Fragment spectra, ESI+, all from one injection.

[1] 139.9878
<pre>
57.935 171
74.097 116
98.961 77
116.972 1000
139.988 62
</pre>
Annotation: Likely inorganic or metal-containing ion. This scan alone may not settle the call. Elutes at 7.9 min.

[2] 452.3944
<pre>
57.070 165 "C4H9+"
58.084 55
67.978 72
71.086 123 "C5H11+"
85.101 81 "C6H13+"
89.060 1000
133.086 504
172.115 69
</pre>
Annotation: Tentatively CCCCCCCCCCCCCCOCCOCCOCCOCCOCCO or a related isomer (C24H50O6, [M+NH4]+). Likely class: Organooxygen compounds. Elutes at 7.9 min.
Structure candidates for C24H50O6 [M+NH4]+, most likely first: CCCCCCCCCCCCCCOCCOCCOCCOCCOCCO, p=52% | other, p=48%

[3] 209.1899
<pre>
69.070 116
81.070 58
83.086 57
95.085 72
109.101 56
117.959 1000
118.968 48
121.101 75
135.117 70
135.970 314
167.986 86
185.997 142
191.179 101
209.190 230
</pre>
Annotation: Composition C14H25O+; not identified further. Some main peaks are unassigned, so the spectrum may be mixed. Elutes at 7.9 min.

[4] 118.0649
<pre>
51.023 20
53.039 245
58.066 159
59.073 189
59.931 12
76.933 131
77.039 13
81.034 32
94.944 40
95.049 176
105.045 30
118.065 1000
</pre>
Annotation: Composition C8H8N+; not identified further. Elutes at 7.9 min.

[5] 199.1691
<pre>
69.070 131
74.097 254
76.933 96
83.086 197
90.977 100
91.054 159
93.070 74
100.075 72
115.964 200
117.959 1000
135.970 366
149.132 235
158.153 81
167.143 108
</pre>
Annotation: C12H23O2+; most likely C12H22O2 as [M+H]+. No structure assigned. Some main peaks are unassigned, so the spectrum may be mixed. Elutes at 8.0 min.

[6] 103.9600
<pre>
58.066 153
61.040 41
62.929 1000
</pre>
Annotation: Likely inorganic or metal-containing ion. This scan alone may not settle the call. Elutes at 8.0 min.

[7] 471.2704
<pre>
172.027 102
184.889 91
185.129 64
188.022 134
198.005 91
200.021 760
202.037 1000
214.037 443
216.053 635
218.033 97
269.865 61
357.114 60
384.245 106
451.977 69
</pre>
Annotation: Candidate ion formulas, none certain: C23H39N2O8+ (score 0.10, explains 78%). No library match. Elutes at 8.0 min.

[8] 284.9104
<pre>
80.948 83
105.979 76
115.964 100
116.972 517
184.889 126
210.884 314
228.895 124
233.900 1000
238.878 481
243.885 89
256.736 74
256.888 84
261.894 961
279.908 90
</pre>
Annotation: Likely inorganic or metal-containing ion. Elutes at 8.0 min.

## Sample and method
Acquired on: Q Exactive
Study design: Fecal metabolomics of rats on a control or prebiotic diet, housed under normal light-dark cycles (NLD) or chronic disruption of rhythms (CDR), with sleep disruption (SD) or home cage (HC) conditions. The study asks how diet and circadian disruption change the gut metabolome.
Run type: blank
Data set: ONR Primary - Rat - fecal
Keywords: ONR, Stool, metabolomics, sleep, GNPS
Repository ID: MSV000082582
